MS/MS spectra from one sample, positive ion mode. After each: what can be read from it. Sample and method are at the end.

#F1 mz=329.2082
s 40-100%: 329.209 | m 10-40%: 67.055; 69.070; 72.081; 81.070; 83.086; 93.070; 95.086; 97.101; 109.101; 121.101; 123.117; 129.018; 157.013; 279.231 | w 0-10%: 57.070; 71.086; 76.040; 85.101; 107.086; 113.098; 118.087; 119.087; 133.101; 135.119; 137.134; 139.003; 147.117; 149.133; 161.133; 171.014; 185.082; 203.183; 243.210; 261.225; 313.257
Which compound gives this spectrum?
Tentative composition C19H30NaO3+. Retention 5.5 min.
Assigned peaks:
  57.070 C4H9+
  67.055 C5H7+
  69.070 C5H9+
  71.086 C5H11+
  81.070 C6H9+
  83.086 C6H11+
  85.101 C6H13+
  93.070 C7H9+
  95.086 C7H11+
  97.101 C7H13+
  107.086 C8H11+
  109.101 C8H13+
  113.098 C7H13O+
  119.087 C9H11+
  121.101 C9H13+
  123.117 C9H15+
  133.101 C10H13+ loss of C9H17NaO3
  147.117 C11H15+ loss of C8H15NaO3
  149.133 C11H17+ loss of C8H13NaO3
  161.133 C12H17+ loss of C7H13NaO3
  329.209 C19H30NaO3+ precursor

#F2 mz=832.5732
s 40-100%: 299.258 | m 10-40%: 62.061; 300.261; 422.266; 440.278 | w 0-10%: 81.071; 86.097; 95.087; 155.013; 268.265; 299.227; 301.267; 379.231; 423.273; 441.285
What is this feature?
Fragments with one fitting formula: 86.097 C5H12N+, 81.071 C6H9+, 62.061 C2H8NO+. Retention 5.1 min.

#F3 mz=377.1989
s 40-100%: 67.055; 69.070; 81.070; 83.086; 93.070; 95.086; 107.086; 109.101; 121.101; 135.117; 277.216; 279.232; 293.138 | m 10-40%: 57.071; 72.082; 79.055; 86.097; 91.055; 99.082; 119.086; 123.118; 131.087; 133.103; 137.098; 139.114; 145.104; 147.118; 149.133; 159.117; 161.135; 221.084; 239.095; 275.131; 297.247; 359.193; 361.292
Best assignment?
Fragments with one fitting formula: 159.117 C12H15+, 149.133 C11H17+, 147.118 C11H15+, 135.117 C10H15+, 123.118 C9H15+, 121.101 C9H13+, 119.086 C9H11+, 109.101 C8H13+, 107.086 C8H11+, 99.082 C6H11O+, 95.086 C7H11+, 93.070 C7H9+, 91.055 C7H7+, 86.097 C5H12N+, 83.086 C6H11+, 81.070 C6H9+, 79.055 C6H7+, 72.082 C4H10N+, 69.070 C5H9+, 67.055 C5H7+, 57.071 C4H9+. Retention 4.1 min.

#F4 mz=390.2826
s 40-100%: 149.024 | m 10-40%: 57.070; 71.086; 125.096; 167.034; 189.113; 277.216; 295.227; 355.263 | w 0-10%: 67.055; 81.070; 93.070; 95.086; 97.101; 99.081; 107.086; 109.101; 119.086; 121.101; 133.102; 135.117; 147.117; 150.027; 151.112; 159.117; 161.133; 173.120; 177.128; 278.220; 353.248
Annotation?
C20H40NO6+; most likely C20H36O6 as [M+NH4]+. No structure assigned. This ion alone may not settle the call. Retention 4.4 min.
Assigned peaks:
  57.070 C4H9+
  67.055 C5H7+
  71.086 C5H11+
  81.070 C6H9+
  93.070 C7H9+
  95.086 C7H11+
  97.101 C7H13+
  99.081 C6H11O+
  107.086 C8H11+
  109.101 C8H13+
  119.086 C9H11+
  121.101 C9H13+
  125.096 C8H13O+
  133.102 C10H13+
  135.117 C10H15+
  147.117 C11H15+
  149.024 C8H5O3+
  151.112 C10H15O+
  159.117 C12H15+
  161.133 C12H17+
  167.034 C8H7O4+
  177.128 C12H17O+
  189.113 C9H17O4+
  277.216 C18H29O2+ loss of C2H11NO4
  295.227 C18H31O3+ loss of C2H9NO3

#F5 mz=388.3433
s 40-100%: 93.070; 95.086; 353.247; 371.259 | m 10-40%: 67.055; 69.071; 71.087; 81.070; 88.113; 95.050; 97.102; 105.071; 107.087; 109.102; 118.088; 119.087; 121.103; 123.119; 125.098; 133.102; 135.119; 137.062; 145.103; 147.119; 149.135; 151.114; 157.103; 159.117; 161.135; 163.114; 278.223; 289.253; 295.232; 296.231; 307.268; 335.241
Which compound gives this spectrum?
Fragments with one fitting formula: 159.117 C12H15+, 133.102 C10H13+, 118.088 C5H12NO2+, 109.102 C8H13+, 107.087 C8H11+, 97.102 C7H13+, 95.086 C7H11+, 93.070 C7H9+, 88.113 C5H14N+, 81.070 C6H9+, 71.087 C5H11+, 69.071 C5H9+, 67.055 C5H7+. Retention 4.0 min.

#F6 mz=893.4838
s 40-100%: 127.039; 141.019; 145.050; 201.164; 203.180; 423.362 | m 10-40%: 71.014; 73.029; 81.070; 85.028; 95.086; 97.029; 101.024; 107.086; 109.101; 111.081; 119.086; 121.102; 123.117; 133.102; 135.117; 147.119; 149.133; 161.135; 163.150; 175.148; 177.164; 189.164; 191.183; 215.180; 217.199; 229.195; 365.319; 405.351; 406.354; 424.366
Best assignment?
Tentative composition C47H73O16+. Retention 4.9 min.
Assigned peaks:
  71.014 C3H3O2+
  73.029 C3H5O2+
  81.070 C6H9+
  85.028 C4H5O2+
  95.086 C7H11+
  97.029 C5H5O2+
  101.024 C4H5O3+
  107.086 C8H11+
  109.101 C8H13+
  111.081 C7H11O+
  119.086 C9H11+
  121.102 C9H13+
  123.117 C9H15+
  127.039 C6H7O3+
  133.102 C10H13+
  135.117 C10H15+
  141.019 C6H5O4+
  145.050 C6H9O4+
  149.133 C11H17+
  175.148 C13H19+
  177.164 C13H21+
  189.164 C14H21+
  201.164 C15H21+
  203.180 C15H23+
  215.180 C16H23+
  229.195 C17H25+
  365.319 C27H41+
  405.351 C30H45+
  423.362 C30H47O+

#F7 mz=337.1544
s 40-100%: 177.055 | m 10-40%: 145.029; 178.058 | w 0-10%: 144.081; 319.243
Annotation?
[M+H]+ of C20H20N2O3; best candidate, uncertain: COc1cc(C=CC(=O)NCCc2c[nH]c3ccccc23)ccc1O. Retention 4.0 min.
Assigned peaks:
  144.081 C10H10N+ loss of C10H11NO3
  145.029 C9H5O2+ loss of C11H16N2O
  177.055 C10H9O3+ loss of C10H12N2
Possible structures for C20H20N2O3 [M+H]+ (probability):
  COc1cc(C=CC(=O)NCCc2c[nH]c3ccccc23)ccc1O (0.57)
  other (0.43)

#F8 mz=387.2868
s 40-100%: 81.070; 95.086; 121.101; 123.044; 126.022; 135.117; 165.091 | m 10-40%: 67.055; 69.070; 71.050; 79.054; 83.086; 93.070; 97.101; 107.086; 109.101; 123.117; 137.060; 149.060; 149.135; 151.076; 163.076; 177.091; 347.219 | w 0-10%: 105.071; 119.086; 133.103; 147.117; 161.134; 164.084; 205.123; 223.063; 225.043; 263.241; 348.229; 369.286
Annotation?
Tentative composition C23H40NaO3+. This ion alone may not settle the call. Retention 5.4 min.
Assigned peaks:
  67.055 C5H7+
  69.070 C5H9+
  71.050 C4H7O+
  79.054 C6H7+
  81.070 C6H9+
  83.086 C6H11+
  93.070 C7H9+
  95.086 C7H11+
  97.101 C7H13+
  105.071 C8H9+
  107.086 C8H11+
  109.101 C8H13+
  119.086 C9H11+
  121.101 C9H13+
  123.044 C7H7O2+
  123.117 C9H15+
  135.117 C10H15+
  137.060 C8H9O2+
  147.117 C11H15+
  149.060 C9H9O2+
  151.076 C9H11O2+
  163.076 C10H11O2+
  165.091 C10H13O2+
  177.091 C11H13O2+
  205.123 C13H17O2+ loss of C10H23NaO

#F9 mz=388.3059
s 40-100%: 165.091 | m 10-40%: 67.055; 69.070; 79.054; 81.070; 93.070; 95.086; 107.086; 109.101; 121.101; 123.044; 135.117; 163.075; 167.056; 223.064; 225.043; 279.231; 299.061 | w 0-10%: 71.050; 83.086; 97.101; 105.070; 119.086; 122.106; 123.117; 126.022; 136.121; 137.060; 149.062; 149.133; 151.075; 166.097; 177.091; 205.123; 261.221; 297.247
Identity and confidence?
Tentative composition C21H42NO5+. This ion alone may not settle the call. Retention 5.4 min.
Assigned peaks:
  67.055 C5H7+
  69.070 C5H9+
  71.050 C4H7O+
  79.054 C6H7+
  81.070 C6H9+
  83.086 C6H11+
  93.070 C7H9+
  95.086 C7H11+
  97.101 C7H13+
  105.070 C8H9+
  107.086 C8H11+
  109.101 C8H13+
  119.086 C9H11+
  121.101 C9H13+
  123.044 C7H7O2+
  123.117 C9H15+
  135.117 C10H15+
  137.060 C8H9O2+
  149.133 C11H17+
  151.075 C9H11O2+
  163.075 C10H11O2+
  165.091 C10H13O2+
  177.091 C11H13O2+
  205.123 C13H17O2+ loss of C8H25NO3
  261.221 C18H29O+ loss of C3H13NO4
  279.231 C18H31O2+ loss of C3H11NO3

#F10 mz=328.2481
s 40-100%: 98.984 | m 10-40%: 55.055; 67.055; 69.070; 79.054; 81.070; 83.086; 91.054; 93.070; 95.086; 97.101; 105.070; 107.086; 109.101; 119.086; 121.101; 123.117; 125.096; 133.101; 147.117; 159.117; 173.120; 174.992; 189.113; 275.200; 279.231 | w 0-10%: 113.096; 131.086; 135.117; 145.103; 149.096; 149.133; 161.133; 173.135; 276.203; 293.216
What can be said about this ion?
C18H34NO4+; most likely C18H30O4 as [M+NH4]+. No structure assigned. Retention 4.7 min.
Assigned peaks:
  55.055 C4H7+
  67.055 C5H7+
  69.070 C5H9+
  79.054 C6H7+
  81.070 C6H9+
  83.086 C6H11+
  91.054 C7H7+
  93.070 C7H9+
  95.086 C7H11+
  97.101 C7H13+
  105.070 C8H9+
  107.086 C8H11+
  109.101 C8H13+
  113.096 C7H13O+
  119.086 C9H11+
  121.101 C9H13+
  123.117 C9H15+
  125.096 C8H13O+
  131.086 C10H11+ loss of C8H23NO4
  133.101 C10H13+ loss of C8H21NO4
  135.117 C10H15+ loss of C8H19NO4
  147.117 C11H15+ loss of C7H19NO4
  149.096 C10H13O+ loss of C8H21NO3
  149.133 C11H17+ loss of C7H17NO4
  159.117 C12H15+ loss of C6H19NO4
  161.133 C12H17+ loss of C6H17NO4
  189.113 C9H17O4+ loss of C9H17N
  275.200 C18H27O2+ loss of 2 H2O + NH3

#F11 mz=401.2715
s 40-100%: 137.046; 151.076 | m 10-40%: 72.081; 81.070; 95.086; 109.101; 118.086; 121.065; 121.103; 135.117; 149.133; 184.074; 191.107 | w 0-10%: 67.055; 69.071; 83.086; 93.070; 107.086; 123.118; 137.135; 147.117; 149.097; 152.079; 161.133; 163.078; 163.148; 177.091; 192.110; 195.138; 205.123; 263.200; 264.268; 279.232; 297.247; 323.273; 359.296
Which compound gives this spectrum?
Tentative composition C25H37O4+. Retention 5.4 min.
Assigned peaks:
  67.055 C5H7+
  69.071 C5H9+
  81.070 C6H9+
  83.086 C6H11+
  93.070 C7H9+
  95.086 C7H11+
  107.086 C8H11+
  109.101 C8H13+
  121.065 C8H9O+
  123.118 C9H15+
  135.117 C10H15+
  147.117 C11H15+
  149.097 C10H13O+
  149.133 C11H17+
  151.076 C9H11O2+
  161.133 C12H17+
  163.148 C12H19+
  177.091 C11H13O2+
  191.107 C12H15O2+
  195.138 C12H19O2+
  205.123 C13H17O2+ loss of C12H20O2
  263.200 C17H27O2+ loss of C8H10O2
  279.232 C18H31O2+ loss of C7H6O2
  323.273 C24H35+ loss of CH2O4
Possible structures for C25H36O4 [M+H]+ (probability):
  11'-carboxy-gamma-tocotrienol, CC(=CCCC1(C)CCc2cc(O)c(C)c(C)c2O1)CCC=C(C)CCC(=O)O (0.21)
  other (0.79)

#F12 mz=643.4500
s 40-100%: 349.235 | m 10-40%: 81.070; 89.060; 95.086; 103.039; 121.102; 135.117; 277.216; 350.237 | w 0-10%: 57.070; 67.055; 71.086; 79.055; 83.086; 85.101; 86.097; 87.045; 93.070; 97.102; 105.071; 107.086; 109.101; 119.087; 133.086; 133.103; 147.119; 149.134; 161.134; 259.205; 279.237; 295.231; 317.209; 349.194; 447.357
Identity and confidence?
Fragments with one fitting formula: 135.117 C10H15+, 121.102 C9H13+, 109.101 C8H13+, 107.086 C8H11+, 103.039 C4H7O3+, 97.102 C7H13+, 93.070 C7H9+, 89.060 C4H9O2+, 85.101 C6H13+, 83.086 C6H11+, 81.070 C6H9+, 71.086 C5H11+, 67.055 C5H7+, 57.070 C4H9+. Retention 5.4 min.

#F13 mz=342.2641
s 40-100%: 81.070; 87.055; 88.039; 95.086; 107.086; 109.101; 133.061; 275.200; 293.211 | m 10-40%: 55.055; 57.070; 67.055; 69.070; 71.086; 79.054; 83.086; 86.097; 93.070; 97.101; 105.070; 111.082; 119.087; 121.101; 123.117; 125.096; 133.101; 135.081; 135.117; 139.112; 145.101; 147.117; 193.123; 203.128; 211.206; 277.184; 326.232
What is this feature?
Tentative composition C19H36NO4+. Retention 5.1 min.
Assigned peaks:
  55.055 C4H7+
  57.070 C4H9+
  67.055 C5H7+
  69.070 C5H9+
  71.086 C5H11+
  79.054 C6H7+
  81.070 C6H9+
  83.086 C6H11+
  93.070 C7H9+
  95.086 C7H11+
  97.101 C7H13+
  105.070 C8H9+
  107.086 C8H11+
  109.101 C8H13+
  111.082 C7H11O+
  119.087 C9H11+
  121.101 C9H13+
  123.117 C9H15+
  125.096 C8H13O+
  133.101 C10H13+
  135.081 C9H11O+
  135.117 C10H15+
  139.112 C9H15O+
  145.101 C11H13+ loss of C8H23NO4
  147.117 C11H15+ loss of C8H21NO4
  203.128 C10H19O4+ loss of C9H17N
  211.206 C14H27O+ loss of C5H9NO3
  275.200 C18H27O2+ loss of CH9NO2
  293.211 C18H29O3+ loss of CH7NO
  326.232 C18H32NO4+ loss of CH4

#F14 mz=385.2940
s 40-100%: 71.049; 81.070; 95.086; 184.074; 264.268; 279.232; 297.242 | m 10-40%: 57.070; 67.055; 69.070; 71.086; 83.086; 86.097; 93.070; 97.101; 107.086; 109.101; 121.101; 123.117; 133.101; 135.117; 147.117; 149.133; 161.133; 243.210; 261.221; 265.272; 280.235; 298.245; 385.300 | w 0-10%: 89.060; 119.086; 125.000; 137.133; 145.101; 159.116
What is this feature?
Fragments with one fitting formula: 161.133 C12H17+, 149.133 C11H17+, 147.117 C11H15+, 145.101 C11H13+, 137.133 C10H17+, 135.117 C10H15+, 133.101 C10H13+, 123.117 C9H15+, 121.101 C9H13+, 119.086 C9H11+, 109.101 C8H13+, 107.086 C8H11+, 97.101 C7H13+, 95.086 C7H11+, 93.070 C7H9+, 89.060 C4H9O2+, 86.097 C5H12N+, 83.086 C6H11+, 81.070 C6H9+, 71.086 C5H11+, 69.070 C5H9+, 67.055 C5H7+, 57.070 C4H9+. Retention 5.5 min.

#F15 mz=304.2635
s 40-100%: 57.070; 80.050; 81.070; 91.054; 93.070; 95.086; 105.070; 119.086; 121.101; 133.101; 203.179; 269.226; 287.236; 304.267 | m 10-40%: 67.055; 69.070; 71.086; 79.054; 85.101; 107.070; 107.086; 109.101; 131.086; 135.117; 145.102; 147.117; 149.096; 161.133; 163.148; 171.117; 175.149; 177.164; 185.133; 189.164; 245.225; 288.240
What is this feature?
Probably FA 20:4 amide, C20H33NO, as [M+H]+. Retention 5.6 min.
Assigned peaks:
  57.070 C4H9+
  67.055 C5H7+
  69.070 C5H9+
  71.086 C5H11+
  79.054 C6H7+
  80.050 C5H6N+
  81.070 C6H9+
  85.101 C6H13+
  91.054 C7H7+
  93.070 C7H9+
  95.086 C7H11+
  105.070 C8H9+ loss of C12H25NO
  107.086 C8H11+ loss of C12H23NO
  109.101 C8H13+ loss of C12H21NO
  119.086 C9H11+ loss of C11H23NO
  121.101 C9H13+ loss of C11H21NO
  131.086 C10H11+ loss of C10H23NO
  133.101 C10H13+ loss of C10H21NO
  135.117 C10H15+ loss of C10H19NO
  145.102 C11H13+ loss of C9H21NO
  147.117 C11H15+ loss of C9H19NO
  149.096 C10H13O+ loss of C10H21N
  161.133 C12H17+ loss of C8H17NO
  163.148 C12H19+ loss of C8H15NO
  175.149 C13H19+ loss of C7H15NO
  177.164 C13H21+ loss of C7H13NO
  189.164 C14H21+ loss of C6H13NO
  203.179 C15H23+ loss of C5H11NO
  245.225 C18H29+ loss of C2H5NO
  269.226 C20H29+ loss of H2O + NH3
  287.236 C20H31O+ loss of NH3
  304.267 C20H34NO+ precursor

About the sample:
Source: Mus musculus
Mass spectrometer: Q-Exactive
Preparation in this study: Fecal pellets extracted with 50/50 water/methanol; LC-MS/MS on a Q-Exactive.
Extract: 50/50 water/methanol
Latitude and longitude as deposited: 32.84 N, 117.26 W
Genotype: LDLR knockout
Treatment: intermittent hypoxia (IHH)
Time: collection 1
Cage: 1
Setting: In chamber
Material: feces
Dose: 8 weeks
Medium: high-fat diet
Title: Mouse Fecal Metabolites
